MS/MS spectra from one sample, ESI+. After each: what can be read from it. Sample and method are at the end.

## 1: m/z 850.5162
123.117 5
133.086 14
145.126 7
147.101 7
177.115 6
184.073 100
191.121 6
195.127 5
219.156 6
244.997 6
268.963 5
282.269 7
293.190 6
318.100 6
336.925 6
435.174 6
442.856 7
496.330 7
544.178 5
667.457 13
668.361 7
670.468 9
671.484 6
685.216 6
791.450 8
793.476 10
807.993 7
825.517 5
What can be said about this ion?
Best ion formula, uncertain: C46H77NO11P+. Eluted at 8.6 min.
Peaks:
- m/z 123.117 C9H15+
- m/z 147.101 C7H15O3+
- m/z 496.330 C27H46NO7+
- m/z 668.361 C34H55NO10P+
- m/z 791.450 C43H68O11P+ loss of C3H9N

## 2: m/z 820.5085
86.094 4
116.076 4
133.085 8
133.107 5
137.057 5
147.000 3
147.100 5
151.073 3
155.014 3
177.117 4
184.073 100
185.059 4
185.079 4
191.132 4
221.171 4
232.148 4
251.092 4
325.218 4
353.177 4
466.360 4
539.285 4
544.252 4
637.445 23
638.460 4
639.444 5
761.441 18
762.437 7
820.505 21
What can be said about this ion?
Probably PS 39:7, C45H74NO10P, as [M+H]+. Eluted at 8.4 min.
Peaks:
- m/z 185.059 C12H9O2+
- m/z 251.092 C13H15O5+
- m/z 353.177 C22H25O4+
- m/z 761.441 C42H66O10P+ loss of C3H9N
- m/z 762.437 C41H65NO10P+ loss of C4H10
- m/z 820.505 C45H75NO10P+ (precursor)

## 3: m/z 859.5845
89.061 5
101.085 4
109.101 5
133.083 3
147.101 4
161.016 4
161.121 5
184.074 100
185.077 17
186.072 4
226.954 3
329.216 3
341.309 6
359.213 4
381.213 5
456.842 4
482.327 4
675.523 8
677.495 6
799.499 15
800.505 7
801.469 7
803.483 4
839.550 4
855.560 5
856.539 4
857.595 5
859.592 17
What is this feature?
Best ion formula, uncertain: C46H85NO11P+. The selected precursor is its M+1 isotope peak. Eluted at 8.4 min.

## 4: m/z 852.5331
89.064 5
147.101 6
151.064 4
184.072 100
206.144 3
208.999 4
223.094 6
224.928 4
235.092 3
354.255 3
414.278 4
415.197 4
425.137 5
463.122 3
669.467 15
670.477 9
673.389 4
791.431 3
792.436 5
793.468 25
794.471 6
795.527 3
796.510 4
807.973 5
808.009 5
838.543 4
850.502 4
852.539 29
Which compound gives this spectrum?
Best ion formula, uncertain: C46H79NO11P+. Eluted at 8.4 min.
Peaks:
- m/z 147.101 C7H15O3+
- m/z 793.468 C43H70O11P+ loss of C3H9N
- m/z 796.510 C43H75NO10P+ loss of C3H4O
- m/z 852.539 C46H79NO11P+ (precursor)

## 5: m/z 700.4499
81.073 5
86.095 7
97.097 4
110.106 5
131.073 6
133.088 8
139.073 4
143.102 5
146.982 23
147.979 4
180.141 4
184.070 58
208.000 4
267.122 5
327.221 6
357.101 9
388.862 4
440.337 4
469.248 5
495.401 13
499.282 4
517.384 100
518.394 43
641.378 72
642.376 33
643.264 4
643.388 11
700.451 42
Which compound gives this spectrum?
Likely formula C35H68NO9P ([M+Na]+, ion C35H68NNaO9P+). Likely class: Glycerophospholipids. Eluted at 8.4 min.
Peaks:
- m/z 139.073 C6H12NaO2+
- m/z 146.982 C2H5NaO4P+
- m/z 495.401 C28H56NaO5+
- m/z 499.282 C24H45NaO7P+
- m/z 641.378 C32H59NaO9P+ loss of C3H9N
- m/z 642.376 C31H58NNaO9P+ loss of C4H10
- m/z 700.451 C35H68NNaO9P+ (precursor)

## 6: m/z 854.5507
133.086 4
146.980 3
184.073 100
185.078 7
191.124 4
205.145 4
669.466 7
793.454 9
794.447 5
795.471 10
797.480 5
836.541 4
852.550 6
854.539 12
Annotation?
Likely formula C46H80NO11P ([M+H]+, ion C46H81NO11P+). Likely class: Glycerophospholipids. Eluted at 8.4 min.
Peaks:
- m/z 205.145 C10H21O4+
- m/z 669.466 C34H70O10P+
- m/z 836.541 C46H79NO10P+ loss of H2O

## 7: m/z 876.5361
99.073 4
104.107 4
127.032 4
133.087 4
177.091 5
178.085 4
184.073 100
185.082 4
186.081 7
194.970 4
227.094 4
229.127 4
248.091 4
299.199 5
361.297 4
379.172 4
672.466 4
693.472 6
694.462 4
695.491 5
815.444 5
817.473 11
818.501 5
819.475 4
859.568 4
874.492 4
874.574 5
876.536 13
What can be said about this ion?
Best ion formula, uncertain: C48H79NO11P+. Eluted at 8.2 min.
Peaks:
- m/z 177.091 C11H13O2+
- m/z 185.082 C9H13O4+
- m/z 194.970 C4H4O7P+
- m/z 227.094 C11H15O5+
- m/z 361.297 C20H41O5+
- m/z 817.473 C45H70O11P+ loss of C3H9N
- m/z 818.501 C45H73NO10P+ loss of C3H6O
- m/z 876.536 C48H79NO11P+ (precursor)

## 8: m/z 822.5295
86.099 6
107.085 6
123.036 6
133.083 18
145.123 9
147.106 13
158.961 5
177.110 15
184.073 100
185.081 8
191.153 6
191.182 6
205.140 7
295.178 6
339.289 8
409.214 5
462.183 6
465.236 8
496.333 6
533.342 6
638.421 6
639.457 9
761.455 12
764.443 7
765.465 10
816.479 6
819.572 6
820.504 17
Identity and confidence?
A weak lead: PS 39:6, C45H76NO10P, [M+H]+. This scan alone may not settle the call. Eluted at 8.8 min.
Peaks:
- m/z 107.085 C8H11+
- m/z 145.123 C8H17O2+
- m/z 185.081 C9H13O4+
- m/z 339.289 C21H39O3+
- m/z 638.421 C35H61NO7P+

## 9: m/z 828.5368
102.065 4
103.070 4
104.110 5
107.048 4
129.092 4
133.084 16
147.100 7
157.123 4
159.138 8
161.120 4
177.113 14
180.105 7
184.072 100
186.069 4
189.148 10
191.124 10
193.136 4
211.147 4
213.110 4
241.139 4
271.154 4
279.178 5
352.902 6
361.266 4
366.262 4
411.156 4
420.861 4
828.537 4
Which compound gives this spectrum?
Best ion formula, uncertain: C44H79NO11P+. Eluted at 9.1 min.
Ranked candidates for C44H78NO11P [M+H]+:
- CCCCCC=CCC1C(=CC2OC2CCCC(=O)OC(COC(=O)CCCCCCCCCCCCCCC)COP(=O)([O-])OCC[N+](C)(C)C)C(=O)CC1O 0.39
- not listed 0.61
Peaks:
- m/z 157.123 C9H17O2+
- m/z 159.138 C9H19O2+
- m/z 189.148 C10H21O3+
- m/z 271.154 C14H23O5+
- m/z 828.537 C44H79NO11P+ (precursor)

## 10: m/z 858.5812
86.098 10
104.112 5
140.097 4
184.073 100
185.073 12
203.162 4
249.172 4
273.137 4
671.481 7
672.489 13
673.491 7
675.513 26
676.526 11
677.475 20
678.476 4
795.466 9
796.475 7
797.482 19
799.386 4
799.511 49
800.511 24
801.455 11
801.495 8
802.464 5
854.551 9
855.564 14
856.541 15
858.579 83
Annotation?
Neutral losses: C3H9N to 799.511. Low-mass fragments fit 86.098 C5H12N+. Eluted at 8.4 min.

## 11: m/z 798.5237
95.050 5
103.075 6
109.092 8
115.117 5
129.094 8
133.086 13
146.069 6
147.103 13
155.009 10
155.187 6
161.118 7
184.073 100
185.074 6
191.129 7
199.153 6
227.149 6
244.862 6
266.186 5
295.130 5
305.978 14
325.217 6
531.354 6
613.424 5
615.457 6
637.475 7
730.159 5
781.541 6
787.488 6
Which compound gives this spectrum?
Best ion formula, uncertain: C43H77NO10P+. Eluted at 8.4 min.
Peaks:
- m/z 95.050 C6H7O+
- m/z 103.075 C5H11O2+
- m/z 147.103 C7H15O3+
- m/z 161.118 C8H17O3+
- m/z 191.129 C9H19O4+
- m/z 295.130 C12H24O6P+
- m/z 305.978 C9H7O10P+•
- m/z 325.217 C22H29O2+
- m/z 613.424 C34H62O7P+
- m/z 637.475 C41H66O3P+

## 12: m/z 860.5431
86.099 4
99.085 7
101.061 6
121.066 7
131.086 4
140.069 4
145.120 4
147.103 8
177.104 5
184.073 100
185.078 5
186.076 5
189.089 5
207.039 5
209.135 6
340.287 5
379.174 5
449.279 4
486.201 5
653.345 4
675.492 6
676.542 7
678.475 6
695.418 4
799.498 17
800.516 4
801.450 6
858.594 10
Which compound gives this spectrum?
Low-mass fragments fit 121.066 C8H9O+, 101.061 C5H9O2+. Eluted at 8.4 min.

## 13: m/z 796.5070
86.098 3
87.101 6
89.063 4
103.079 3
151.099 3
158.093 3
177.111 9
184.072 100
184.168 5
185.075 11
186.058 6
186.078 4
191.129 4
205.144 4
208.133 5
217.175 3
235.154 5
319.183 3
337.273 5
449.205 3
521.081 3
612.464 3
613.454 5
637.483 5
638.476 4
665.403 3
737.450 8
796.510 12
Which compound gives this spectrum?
Best ion formula, uncertain: C43H75NO10P+. Likely class: Glycerophospholipids. Eluted at 8.7 min.
Peaks:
- m/z 205.144 C10H21O4+
- m/z 208.133 C12H18NO2+
- m/z 235.154 C11H23O5+
- m/z 337.273 C21H37O3+
- m/z 796.510 C43H75NO10P+ (precursor)

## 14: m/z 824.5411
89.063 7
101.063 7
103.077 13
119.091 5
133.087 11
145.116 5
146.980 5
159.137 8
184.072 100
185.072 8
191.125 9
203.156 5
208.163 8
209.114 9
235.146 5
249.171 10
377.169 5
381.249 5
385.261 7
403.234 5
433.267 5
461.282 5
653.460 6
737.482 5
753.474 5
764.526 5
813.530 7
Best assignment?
Best ion formula, uncertain: C45H79NO10P+. Eluted at 8.9 min.

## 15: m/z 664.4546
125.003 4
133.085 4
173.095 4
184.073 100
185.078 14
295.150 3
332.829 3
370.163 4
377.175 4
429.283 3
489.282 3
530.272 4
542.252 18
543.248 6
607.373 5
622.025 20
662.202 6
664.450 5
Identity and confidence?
A weak lead: PC 26:1;O, C34H66NO9P, [M+H]+. Another ion of the same compound would help confirm this. Eluted at 8.2 min.

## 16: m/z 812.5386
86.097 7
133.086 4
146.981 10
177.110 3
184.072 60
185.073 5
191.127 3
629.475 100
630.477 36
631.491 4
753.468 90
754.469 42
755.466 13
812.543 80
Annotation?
A weak lead: PC 34:2;O2, C42H80NO10P, [M+Na]+. Eluted at 8.7 min.
Peaks:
- m/z 86.097 C5H12N+
- m/z 146.981 C2H5NaO4P+
- m/z 753.468 C39H71NaO10P+ loss of C3H9N
- m/z 755.466 C38H71NNaO10P+•
- m/z 812.543 C42H80NNaO10P+ (precursor)

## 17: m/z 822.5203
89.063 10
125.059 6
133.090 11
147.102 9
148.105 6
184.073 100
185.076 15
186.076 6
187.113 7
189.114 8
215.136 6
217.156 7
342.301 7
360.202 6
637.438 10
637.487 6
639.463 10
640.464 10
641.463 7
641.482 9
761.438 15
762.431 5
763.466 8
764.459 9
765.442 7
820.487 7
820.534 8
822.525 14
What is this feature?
A weak lead: PS 39:6, C45H76NO10P, [M+H]+. This scan alone may not settle the call. Eluted at 8.8 min.
Peaks:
- m/z 125.059 C7H9O2+
- m/z 147.102 C7H15O3+
- m/z 187.113 C13H15O+
- m/z 342.301 C20H40NO3+
- m/z 360.202 C17H30NO7+
- m/z 637.438 C39H59NO6+•
- m/z 822.525 C45H77NO10P+ (precursor)

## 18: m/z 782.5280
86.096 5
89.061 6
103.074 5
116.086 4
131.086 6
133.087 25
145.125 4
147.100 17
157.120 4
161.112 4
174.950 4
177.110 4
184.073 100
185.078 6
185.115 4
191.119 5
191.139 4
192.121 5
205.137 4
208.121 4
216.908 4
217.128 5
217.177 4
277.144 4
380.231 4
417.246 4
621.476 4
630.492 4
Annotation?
Likely formula C43H76NO9P ([M+H]+, ion C43H77NO9P+). Eluted at 9.1 min.
Peaks:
- m/z 86.096 C5H12N+
- m/z 131.086 C10H11+
- m/z 277.144 C16H21O4+

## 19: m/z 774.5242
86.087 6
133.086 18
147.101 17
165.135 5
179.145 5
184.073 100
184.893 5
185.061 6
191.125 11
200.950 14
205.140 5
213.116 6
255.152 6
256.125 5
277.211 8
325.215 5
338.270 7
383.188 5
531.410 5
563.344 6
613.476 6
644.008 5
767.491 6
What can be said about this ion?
Likely formula C41H76NO10P ([M+H]+, ion C41H77NO10P+). Eluted at 8.5 min.
Peaks:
- m/z 147.101 C7H15O3+
- m/z 185.061 C12H9O2+
- m/z 338.270 C20H36NO3+
- m/z 613.476 C39H66O3P+

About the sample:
Species: Mus musculus
Mass spectrometer: maXis 4G
Extract: methanol-water (7:3)
Treatment: vehicle
Material: blood
Study: Bile acids gavage experiment
Accession: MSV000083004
